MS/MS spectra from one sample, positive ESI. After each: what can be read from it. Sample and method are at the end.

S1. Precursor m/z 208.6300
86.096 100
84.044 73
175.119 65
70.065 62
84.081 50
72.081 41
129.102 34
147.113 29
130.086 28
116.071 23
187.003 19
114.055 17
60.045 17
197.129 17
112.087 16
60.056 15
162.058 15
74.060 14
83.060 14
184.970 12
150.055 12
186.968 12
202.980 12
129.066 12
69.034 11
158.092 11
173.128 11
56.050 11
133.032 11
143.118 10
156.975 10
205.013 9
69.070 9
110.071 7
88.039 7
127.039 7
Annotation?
Formula: undetermined. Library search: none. It comes off at 0.4 min.

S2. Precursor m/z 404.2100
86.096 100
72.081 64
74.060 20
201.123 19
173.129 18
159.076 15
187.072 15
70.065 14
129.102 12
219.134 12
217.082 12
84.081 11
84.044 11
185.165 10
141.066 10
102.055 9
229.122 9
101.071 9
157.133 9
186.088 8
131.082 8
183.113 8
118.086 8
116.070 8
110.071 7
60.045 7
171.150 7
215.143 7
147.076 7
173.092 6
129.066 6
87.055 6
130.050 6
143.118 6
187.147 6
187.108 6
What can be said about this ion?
Low-mass fragments fit 130.050 C5H8NO3+, 118.086 C5H12NO2+, 116.070 C5H10NO2+, 102.055 C4H8NO2+, 101.071 C4H9N2O+, 87.055 C3H7N2O+, 86.096 C5H12N+, 84.081 C5H10N+, 84.044 C4H6NO+, 74.060 C3H8NO+, 72.081 C4H10N+, 70.065 C4H8N+, 60.045 C2H6NO+. Formula: undetermined. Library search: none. It comes off at 0.6 min.

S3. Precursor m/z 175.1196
159.076 100
70.065 96 C4H8N+ (C2H7N3O2 lost)
113.071 60 C5H9N2O+ (CH6N2O lost)
175.119 42 precursor
120.081 41
116.071 39 C5H10NO2+ (CH5N3 lost)
60.056 29
84.081 28 C5H10N+ (CH5N3O2 lost)
115.087 25 C5H11N2O+ (CH4N2O lost)
125.003 25
128.952 21
146.961 16
129.102 15
72.081 13 C4H10N+ (C2H5N3O2 lost)
158.095 11
130.099 10
114.055 10 C5H8NO2+ (CH7N3 lost)
130.089 10
106.992 8
135.947 8
153.958 7
86.097 7 C5H12N+ (CH3N3O2 lost)
55.935 7
149.014 6
60.045 6 C2H6NO+ (C4H9N3O lost)
110.073 6 C5H8N3+ (CH7NO2 lost)
97.009 6
158.005 5
147.115 5
112.088 5 C5H10N3+ (CH5NO2 lost)
88.040 4 C3H6NO2+ (C3H9N3 lost)
84.045 4
88.969 4
125.962 2
56.966 2
158.963 2
Identity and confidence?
The ion is C6H15N4O2+. Class: Carboxylic acids and derivatives. Estimated probability 1.00. It comes off at 0.9 min.

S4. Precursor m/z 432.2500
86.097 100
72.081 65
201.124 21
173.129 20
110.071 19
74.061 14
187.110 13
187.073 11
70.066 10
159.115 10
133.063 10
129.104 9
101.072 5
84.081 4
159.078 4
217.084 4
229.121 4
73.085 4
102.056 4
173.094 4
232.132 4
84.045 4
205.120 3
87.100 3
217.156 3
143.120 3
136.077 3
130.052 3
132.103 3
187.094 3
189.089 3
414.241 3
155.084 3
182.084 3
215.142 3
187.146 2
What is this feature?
Low-mass fragments fit 86.097 C5H12N+, 74.061 C3H8NO+, 72.081 C4H10N+, 70.066 C4H8N+. Tentative formulas, best first: C23H34N3O5+, score 0.25. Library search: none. It comes off at 1.3 min.

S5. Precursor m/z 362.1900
203.103 100 C8H15N2O4+ (C7H13NO3 lost)
231.098 71 C9H15N2O5+ (C6H13NO2 lost)
86.096 60 C5H12N+
74.060 37 C3H8NO+
140.071 32 C7H10NO2+
217.137 28
168.065 24 C8H10NO3+ (C7H18N2O4 lost)
185.092 20 C8H13N2O3+ (C7H15NO4 lost)
84.044 16 C4H6NO+
102.055 16 C4H8NO2+
243.134 15 C11H19N2O4+ (C4H9NO3 lost)
132.102 15 C6H14NO2+
72.081 15 C4H10N+
104.053 13
70.065 13 C4H8N+
101.072 13 C4H9N2O+
204.107 13
232.104 11
197.132 11
87.101 10
110.072 9 C5H8N3+
309.186 8
56.050 8 C3H6N+
159.079 7
169.136 7
172.118 7
84.082 6 C5H10N+
307.170 6
245.135 6
200.131 5
158.083 5
170.047 5
141.067 5 C6H9N2O2+
149.025 5
129.103 5 C6H13N2O+
215.141 5 C10H19N2O3+ (C5H9NO4 lost)
What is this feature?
Tentatively Thr-Glu-Ile, CCC(C)C(NC(=O)C(CCC(=O)O)NC(=O)C(N)C(C)O)C(=O)O or a related isomer (C15H27N3O7, [M+H]+). Class: Polypeptides. Estimated probability 0.51. It comes off at 1.4 min.
Ranked candidates for C15H27N3O7 [M+H]+: Thr-Glu-Leu, CC(C)CC(NC(=O)C(CCC(=O)O)NC(=O)C(N)C(C)O)C(=O)O 0.25 | Thr-Glu-Ile, CCC(C)C(NC(=O)C(CCC(=O)O)NC(=O)C(N)C(C)O)C(=O)O 0.09 | none of these 0.66

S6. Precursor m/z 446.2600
86.096 100 C5H12N+
72.081 49 C4H10N+
201.124 20 C9H17N2O3+
102.055 16 C4H8NO2+
70.065 15 C4H8N+
229.119 13 C10H17N2O4+
173.129 12 C8H17N2O2+
243.138 11 C16H19O2+
199.181 11 C11H23N2O+
84.045 10 C4H6NO+
219.134 9 C9H19N2O4+
101.071 9 C4H9N2O+
129.103 9 C6H13N2O+
187.108 9 C8H15N2O3+
132.104 9
147.078 9
228.138 9 C15H18NO+
129.068 8
215.143 8 C15H19O+
159.115 8
187.074 8 C12H11O2+
247.132 7
159.078 7
87.101 6
148.063 6 C6H6N5+
183.116 6 C14H15+
227.179 6
141.068 5
147.115 5
74.061 5 C3H8NO+
136.078 5
130.052 5
316.120 5
84.082 5 C5H10N+
197.131 4 C15H17+
104.054 4
What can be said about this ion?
C19H36N5O7+; most likely C19H35N5O7 as [M+H]+. No structure assigned. A better scan would help confirm this. Estimated probability 0.81. It comes off at 1.5 min.

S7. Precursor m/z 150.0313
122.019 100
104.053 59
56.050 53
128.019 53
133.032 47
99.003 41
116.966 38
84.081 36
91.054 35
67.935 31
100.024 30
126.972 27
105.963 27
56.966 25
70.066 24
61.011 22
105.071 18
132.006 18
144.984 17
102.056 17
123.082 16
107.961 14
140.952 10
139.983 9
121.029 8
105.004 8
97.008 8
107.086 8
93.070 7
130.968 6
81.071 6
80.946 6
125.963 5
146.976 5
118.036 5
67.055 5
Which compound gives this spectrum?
Mass differences fit HPO3 to 70.066. Low-mass fragments fit 102.056 C4H8NO2+, 70.066 C4H8N+, 67.055 C5H7+, 56.050 C3H6N+. Formula: undetermined. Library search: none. It comes off at 1.5 min.

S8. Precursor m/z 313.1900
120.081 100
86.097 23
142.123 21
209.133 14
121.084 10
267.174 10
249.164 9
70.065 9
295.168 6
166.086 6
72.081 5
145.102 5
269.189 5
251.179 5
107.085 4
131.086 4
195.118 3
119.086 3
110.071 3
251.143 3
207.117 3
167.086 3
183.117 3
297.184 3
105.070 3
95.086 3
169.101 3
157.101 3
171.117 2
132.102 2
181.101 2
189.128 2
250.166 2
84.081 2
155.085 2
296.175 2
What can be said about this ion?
Low-mass fragments fit 120.081 C8H10N+, 86.097 C5H12N+, 72.081 C4H10N+, 70.065 C4H8N+. Tentative formulas, best first: C19H25N2O2+, score 0.41. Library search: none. It comes off at 2.5 min.

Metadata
Organism: Mus musculus
MS platform: Q Exactive
Sample metadata: time: age 11.5 weeks; medium: high-fat diet; treatment: air (control); genotype: Ldlr knockout; material: feces; method: RPLC positive mode Q Exactive; health: healthy
Data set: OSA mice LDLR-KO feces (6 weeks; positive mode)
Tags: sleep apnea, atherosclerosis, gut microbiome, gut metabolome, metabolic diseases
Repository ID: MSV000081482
